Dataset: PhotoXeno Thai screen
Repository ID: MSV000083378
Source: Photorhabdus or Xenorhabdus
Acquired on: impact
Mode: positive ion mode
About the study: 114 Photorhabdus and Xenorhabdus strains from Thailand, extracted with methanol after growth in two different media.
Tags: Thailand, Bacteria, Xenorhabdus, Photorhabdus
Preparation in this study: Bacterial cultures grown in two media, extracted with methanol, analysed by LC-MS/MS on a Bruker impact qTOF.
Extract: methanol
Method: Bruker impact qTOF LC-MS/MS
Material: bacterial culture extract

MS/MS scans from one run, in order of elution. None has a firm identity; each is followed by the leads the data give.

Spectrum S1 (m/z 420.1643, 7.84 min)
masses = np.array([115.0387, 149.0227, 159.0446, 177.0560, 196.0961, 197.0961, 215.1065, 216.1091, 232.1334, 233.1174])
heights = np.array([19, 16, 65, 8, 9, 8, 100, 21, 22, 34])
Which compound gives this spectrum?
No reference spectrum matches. Formula: undetermined.

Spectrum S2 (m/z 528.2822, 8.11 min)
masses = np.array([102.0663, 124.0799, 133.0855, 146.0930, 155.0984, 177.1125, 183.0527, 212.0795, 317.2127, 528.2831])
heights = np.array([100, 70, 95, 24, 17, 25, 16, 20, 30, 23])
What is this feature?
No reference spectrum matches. Formula: undetermined.

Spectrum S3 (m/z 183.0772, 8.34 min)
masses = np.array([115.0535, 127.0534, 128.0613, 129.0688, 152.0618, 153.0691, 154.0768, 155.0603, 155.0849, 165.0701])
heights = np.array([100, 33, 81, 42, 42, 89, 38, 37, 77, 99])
label = ["C9H7+ loss of C4H4O", "C10H7+ loss of C3H4O", "", "C10H9+ loss of C3H2O", "", "C12H9+ loss of CH2O", "", "", "C12H11+ loss of CO", "C13H9+ loss of H2O"]
Which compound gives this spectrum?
Composition C13H11O+; not identified further. This scan alone may not settle the call. (p = 0.92)

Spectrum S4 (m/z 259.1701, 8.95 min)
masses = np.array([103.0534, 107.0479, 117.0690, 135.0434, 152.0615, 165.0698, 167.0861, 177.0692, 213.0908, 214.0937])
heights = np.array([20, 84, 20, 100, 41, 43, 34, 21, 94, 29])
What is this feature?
Composition C17H23O2+; not identified further. Much of the strong signal is not assigned to this ion.

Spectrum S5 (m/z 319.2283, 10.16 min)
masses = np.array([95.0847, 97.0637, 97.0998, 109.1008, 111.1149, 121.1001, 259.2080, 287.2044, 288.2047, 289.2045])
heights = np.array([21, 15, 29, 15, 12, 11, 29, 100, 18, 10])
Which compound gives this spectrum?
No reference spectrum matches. Candidate ion formulas, none certain: C17H35O3S+ (80% of fragment height). Losses from the precursor: CH4O to 287.2044, C2H4O2 to 259.2080. Fragments with one fitting formula: 111.1149 C8H15+, 97.0998 C7H13+.

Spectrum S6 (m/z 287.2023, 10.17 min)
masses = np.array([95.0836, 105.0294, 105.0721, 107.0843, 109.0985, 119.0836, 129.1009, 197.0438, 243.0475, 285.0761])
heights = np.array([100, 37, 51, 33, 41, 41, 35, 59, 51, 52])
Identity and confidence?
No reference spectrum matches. Formula: undetermined.

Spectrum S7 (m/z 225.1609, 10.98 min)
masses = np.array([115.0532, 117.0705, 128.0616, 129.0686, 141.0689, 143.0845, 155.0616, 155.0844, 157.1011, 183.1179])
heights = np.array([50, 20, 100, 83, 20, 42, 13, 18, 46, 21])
label = ["C9H7+", "C9H9+", "", "C10H9+ loss of C7H12", "C11H9+ loss of C6H12", "C11H11+ loss of C6H10", "", "C12H11+ loss of C5H10", "C12H13+ loss of C5H8", "C14H15+ loss of C3H6"]
What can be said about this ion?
Tentative composition C17H21+. (p = 0.87)

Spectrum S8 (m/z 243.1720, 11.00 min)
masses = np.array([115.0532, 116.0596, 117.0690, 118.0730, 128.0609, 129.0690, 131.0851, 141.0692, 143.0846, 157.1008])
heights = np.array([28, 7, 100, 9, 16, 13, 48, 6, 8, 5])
label = ["", "", "C9H9+", "", "", "", "C10H11+", "", "", ""]
Best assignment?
Tentative composition C15H24NaO+. (p = 0.62)

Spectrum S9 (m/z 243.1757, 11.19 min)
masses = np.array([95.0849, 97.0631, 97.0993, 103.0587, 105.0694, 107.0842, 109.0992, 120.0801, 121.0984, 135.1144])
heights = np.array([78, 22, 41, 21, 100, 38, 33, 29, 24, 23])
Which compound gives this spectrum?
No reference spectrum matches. Candidate ion formulas, none certain: C14H27OS+ (56% of fragment height). Fragments with one fitting formula: 97.0993 C7H13+.

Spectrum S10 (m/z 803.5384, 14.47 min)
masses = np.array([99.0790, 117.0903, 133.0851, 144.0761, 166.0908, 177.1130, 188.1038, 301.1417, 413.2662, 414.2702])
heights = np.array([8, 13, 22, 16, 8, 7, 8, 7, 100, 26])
label = ["C6H11O+", "C6H13O2+", "", "", "", "", "", "", "", ""]
Annotation?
Tentative composition C48H76NaO8+. (p = 0.86)
